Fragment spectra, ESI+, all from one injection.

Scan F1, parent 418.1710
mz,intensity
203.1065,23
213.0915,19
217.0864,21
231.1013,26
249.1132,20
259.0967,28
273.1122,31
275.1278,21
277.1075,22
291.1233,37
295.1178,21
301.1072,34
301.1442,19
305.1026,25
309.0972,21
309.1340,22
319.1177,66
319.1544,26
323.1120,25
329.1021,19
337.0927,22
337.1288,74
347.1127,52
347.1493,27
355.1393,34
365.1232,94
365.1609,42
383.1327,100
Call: Peaks explained: 365.1232 C18H21O8+, 337.1288 C17H21O7+, 319.1177 C17H19O6+. C18H28NO10+; most likely C18H24O10 as [M+NH4]+. No structure assigned. RT = 4.3 min

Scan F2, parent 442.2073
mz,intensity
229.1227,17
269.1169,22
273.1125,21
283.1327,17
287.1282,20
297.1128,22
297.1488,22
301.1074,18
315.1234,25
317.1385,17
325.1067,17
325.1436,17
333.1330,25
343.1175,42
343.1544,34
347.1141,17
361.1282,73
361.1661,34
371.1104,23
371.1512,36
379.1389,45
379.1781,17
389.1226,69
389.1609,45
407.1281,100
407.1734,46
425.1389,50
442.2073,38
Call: C21H32NO9+; most likely C21H28O9 as [M+NH4]+. No structure assigned. RT = 4.5 min

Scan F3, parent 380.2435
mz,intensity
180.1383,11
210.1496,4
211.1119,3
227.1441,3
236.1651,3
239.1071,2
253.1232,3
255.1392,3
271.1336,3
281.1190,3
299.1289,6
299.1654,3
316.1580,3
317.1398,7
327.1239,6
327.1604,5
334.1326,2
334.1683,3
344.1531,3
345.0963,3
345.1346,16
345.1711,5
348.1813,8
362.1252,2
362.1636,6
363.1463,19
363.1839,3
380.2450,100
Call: Likely calcium adduct ion: CaC15H38N3O5+. RT = 4.9 min

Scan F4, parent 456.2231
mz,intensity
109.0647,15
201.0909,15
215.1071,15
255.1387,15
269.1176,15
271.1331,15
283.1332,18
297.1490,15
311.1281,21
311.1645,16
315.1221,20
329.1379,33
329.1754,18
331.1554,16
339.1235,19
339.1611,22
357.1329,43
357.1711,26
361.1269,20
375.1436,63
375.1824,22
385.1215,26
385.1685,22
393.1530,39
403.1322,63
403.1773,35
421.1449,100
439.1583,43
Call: Main product ions: 375.1436 C20H23O7+, 357.1711 C21H25O5+, 357.1329 C20H21O6+, 339.1235 C20H19O5+, 329.1379 C19H21O5+, 311.1281 C19H19O4+. C22H34NO9+; most likely C22H30O9 as [M+NH4]+. No structure assigned. RT = 5.1 min

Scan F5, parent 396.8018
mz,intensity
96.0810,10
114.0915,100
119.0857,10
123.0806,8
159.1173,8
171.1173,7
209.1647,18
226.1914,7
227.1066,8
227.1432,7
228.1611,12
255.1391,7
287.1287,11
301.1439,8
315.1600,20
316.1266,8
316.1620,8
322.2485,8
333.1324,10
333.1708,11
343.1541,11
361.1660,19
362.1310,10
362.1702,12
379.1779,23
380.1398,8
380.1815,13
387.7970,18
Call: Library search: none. No confident formula. Fragments with one fitting formula: 159.1173 C12H15+, 123.0806 C8H11O+, 119.0857 C9H11+, 114.0915 C6H12NO+, 96.0810 C6H10N+. RT = 5.5 min

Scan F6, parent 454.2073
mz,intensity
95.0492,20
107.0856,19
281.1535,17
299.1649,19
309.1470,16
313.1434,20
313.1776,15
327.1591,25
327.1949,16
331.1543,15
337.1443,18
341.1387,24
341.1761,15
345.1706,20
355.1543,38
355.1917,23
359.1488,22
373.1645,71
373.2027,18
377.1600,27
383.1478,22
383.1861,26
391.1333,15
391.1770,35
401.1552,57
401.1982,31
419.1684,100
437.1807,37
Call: Peaks explained: 373.1645 C21H25O6+, 355.1543 C21H23O5+. C22H32NO9+; most likely C22H28O9 as [M+NH4]+. No structure assigned. RT = 6.1 min

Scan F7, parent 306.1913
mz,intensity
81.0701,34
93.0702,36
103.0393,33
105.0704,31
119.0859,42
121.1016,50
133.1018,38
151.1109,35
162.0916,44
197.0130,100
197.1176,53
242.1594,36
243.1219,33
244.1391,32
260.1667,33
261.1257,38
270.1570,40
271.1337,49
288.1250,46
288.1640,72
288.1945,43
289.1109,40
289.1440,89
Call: Ion formula probably C14H28NO6+. Another ion of the same compound would help confirm this. RT = 6.4 min

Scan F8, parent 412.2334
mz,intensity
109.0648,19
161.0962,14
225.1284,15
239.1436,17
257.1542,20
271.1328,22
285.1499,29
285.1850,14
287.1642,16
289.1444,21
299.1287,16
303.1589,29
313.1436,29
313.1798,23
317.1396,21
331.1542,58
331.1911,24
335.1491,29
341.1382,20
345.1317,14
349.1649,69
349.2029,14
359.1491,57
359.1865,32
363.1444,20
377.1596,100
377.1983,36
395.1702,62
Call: Peaks explained: 359.1865 C21H27O5+, 349.1649 C19H25O6+, 331.1542 C19H23O5+. C21H34NO7+; most likely C21H30O7 as [M+NH4]+. No structure assigned. RT = 6.5 min

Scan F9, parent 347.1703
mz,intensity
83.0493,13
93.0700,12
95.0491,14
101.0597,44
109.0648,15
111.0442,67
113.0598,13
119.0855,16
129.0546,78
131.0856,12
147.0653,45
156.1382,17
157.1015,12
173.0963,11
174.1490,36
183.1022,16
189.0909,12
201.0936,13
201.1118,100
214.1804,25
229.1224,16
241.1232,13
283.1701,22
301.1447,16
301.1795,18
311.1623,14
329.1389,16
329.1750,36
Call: Main product ions: 201.1118 C10H17O4+, 147.0653 C6H11O4+, 129.0546 C6H9O3+, 119.0855 C9H11+, 111.0442 C6H7O2+, 101.0597 C5H9O2+. C16H27O8+; most likely C16H26O8 as [M+H]+. No structure assigned. RT = 6.7 min.
Ranked candidates for C16H26O8 [M+H]+: 17% 6-[4-(5-carboxypentanoyloxy)butoxy]-6-oxohexanoic acid, O=C(O)CCCCC(=O)OCCCCOC(=O)CCCCC(=O)O; 6% 6-[3-(5-carboxypentanoyloxy)butoxy]-6-oxohexanoic acid, CC(CCOC(=O)CCCCC(=O)O)OC(=O)CCCCC(=O)O; 77% none of these

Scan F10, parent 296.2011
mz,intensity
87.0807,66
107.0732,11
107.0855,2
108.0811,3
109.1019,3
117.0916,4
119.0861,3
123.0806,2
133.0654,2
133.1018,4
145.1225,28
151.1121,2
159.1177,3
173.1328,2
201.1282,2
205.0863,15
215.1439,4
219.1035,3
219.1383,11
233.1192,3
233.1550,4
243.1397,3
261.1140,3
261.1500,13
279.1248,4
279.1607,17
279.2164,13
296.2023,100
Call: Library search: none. No confident formula. Fragments with one fitting formula: 145.1225 C8H17O2+, 117.0916 C6H13O2+, 87.0807 C5H11O+. RT = 6.7 min

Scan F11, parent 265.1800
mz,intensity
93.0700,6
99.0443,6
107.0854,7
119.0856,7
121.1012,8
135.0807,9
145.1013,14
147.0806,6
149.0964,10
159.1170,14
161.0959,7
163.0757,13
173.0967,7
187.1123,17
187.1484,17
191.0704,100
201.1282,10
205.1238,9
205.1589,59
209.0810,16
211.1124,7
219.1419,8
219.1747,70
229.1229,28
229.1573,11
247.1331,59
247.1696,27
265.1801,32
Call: Fragment formulas: 247.1696 C16H23O2+, 219.1747 C15H23O+, 205.1589 C14H21O+, 187.1484 C14H19+. Composition C16H25O3+; not identified further. RT = 6.9 min

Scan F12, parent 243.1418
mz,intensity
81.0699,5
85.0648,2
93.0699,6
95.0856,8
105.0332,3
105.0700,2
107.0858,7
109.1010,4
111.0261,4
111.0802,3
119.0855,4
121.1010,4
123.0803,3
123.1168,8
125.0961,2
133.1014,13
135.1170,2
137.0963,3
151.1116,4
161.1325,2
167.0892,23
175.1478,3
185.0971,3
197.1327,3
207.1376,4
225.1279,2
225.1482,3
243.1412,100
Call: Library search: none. Candidate ion formulas, none certain: C13H23O2S+ (score 0.84, explains 93%). Assuming C13H23O2S+: main product ions: 167.0892 C10H15S+, 133.1014 C10H13+, 123.1168 C9H15+, 107.0858 C8H11+, 95.0856 C7H11+, 93.0699 C7H9+. RT = 7.0 min

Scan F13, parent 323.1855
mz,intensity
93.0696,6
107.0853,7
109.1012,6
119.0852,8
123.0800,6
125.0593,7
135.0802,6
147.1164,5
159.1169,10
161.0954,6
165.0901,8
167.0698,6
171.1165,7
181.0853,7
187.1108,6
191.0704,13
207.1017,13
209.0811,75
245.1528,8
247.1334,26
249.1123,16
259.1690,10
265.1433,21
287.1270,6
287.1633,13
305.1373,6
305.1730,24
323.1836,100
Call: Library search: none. No confident formula. Precursor loses 2 H2O to 287.1633, CH2O2 + H2O to 259.1690. Fragments with one fitting formula: 171.1165 C13H15+, 159.1169 C12H15+, 119.0852 C9H11+, 109.1012 C8H13+, 107.0853 C8H11+. RT = 7.2 min

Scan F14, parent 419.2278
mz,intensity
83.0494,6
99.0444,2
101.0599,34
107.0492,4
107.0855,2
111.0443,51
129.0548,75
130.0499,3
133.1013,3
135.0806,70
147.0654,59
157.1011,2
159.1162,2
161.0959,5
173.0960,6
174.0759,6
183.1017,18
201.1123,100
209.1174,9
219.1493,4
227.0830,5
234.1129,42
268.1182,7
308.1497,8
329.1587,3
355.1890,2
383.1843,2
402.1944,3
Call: [M+H]+ of C20H34O9; best candidate, uncertain: (AA-BD)2 linear, O=C(O)CCCCC(=O)OCCCCOC(=O)CCCCC(=O)OCCCCO. RT = 7.5 min.
Ranked candidates for C20H34O9 [M+H]+: 59% (AA-BD)2 linear, O=C(O)CCCCC(=O)OCCCCOC(=O)CCCCC(=O)OCCCCO; 41% none of these

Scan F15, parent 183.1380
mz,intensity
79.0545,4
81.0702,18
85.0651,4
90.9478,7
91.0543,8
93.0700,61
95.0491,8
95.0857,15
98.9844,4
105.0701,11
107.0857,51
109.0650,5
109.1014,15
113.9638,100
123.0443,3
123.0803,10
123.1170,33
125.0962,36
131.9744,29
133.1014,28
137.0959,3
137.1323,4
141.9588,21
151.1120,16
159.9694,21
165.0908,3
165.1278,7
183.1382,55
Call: Composition C11H19O2+; not identified further. RT = 7.5 min

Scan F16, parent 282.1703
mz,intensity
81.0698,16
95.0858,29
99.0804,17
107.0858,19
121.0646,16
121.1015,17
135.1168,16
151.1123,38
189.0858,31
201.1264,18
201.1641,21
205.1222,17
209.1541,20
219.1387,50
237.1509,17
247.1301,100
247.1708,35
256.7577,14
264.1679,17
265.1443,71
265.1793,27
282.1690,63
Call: Assigned ions: 265.1443 C15H21O4+, 219.1387 C14H19O2+, 209.1541 C13H21O2+, 151.1123 C10H15O+, 107.0858 C8H11+, 95.0858 C7H11+. Composition C15H24NO4+; not identified further. RT = 8.2 min

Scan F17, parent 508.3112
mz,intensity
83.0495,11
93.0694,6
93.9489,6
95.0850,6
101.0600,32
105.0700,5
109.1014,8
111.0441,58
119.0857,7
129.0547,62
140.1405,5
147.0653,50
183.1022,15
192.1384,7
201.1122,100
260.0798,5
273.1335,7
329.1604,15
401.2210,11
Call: Assigned ions: 201.1122 C10H17O4+, 147.0653 C6H11O4+, 129.0547 C6H9O3+, 111.0441 C6H7O2+. [M+NH4]+ of C24H42O10, probably O=C(CCCCC(=O)OCCCCOC(=O)CCCCC(=O)OCCCCO)OCCCCO. Likely class: Carboxylic acids and derivatives. RT = 8.2 min.
Ranked candidates for C24H42O10 [M+NH4]+: 77% O=C(CCCCC(=O)OCCCCOC(=O)CCCCC(=O)OCCCCO)OCCCCO; 23% none of these

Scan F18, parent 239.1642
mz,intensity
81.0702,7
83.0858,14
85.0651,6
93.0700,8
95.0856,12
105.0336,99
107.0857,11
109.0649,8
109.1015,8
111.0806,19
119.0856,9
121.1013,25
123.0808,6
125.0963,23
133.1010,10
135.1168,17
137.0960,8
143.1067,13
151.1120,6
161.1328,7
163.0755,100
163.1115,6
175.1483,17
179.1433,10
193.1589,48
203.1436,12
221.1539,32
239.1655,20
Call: Peaks explained: 221.1539 C14H21O2+, 193.1589 C13H21O+, 125.0963 C8H13O+, 121.1013 C9H13+, 111.0806 C7H11O+, 105.0336 C7H5O+. C14H23O3+; most likely C14H22O3 as [M+H]+. No structure assigned. RT = 8.5 min

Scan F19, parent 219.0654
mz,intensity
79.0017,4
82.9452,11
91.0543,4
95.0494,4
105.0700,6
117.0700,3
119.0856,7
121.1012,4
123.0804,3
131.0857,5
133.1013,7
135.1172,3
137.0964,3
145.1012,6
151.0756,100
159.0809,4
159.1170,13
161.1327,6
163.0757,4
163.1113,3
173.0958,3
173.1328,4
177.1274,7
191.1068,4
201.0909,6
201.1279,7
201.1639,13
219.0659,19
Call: Ion formula probably C12H11O4+. Possibly formed in the source. RT = 9.0 min

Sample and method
Source given for the study: environmental samples
Mass spectrometer: Q Exactive
Material: reef water dissolved organic matter
Setting: coral reef
Title: Moorea2021 Diel PearlJam Recharge
Repository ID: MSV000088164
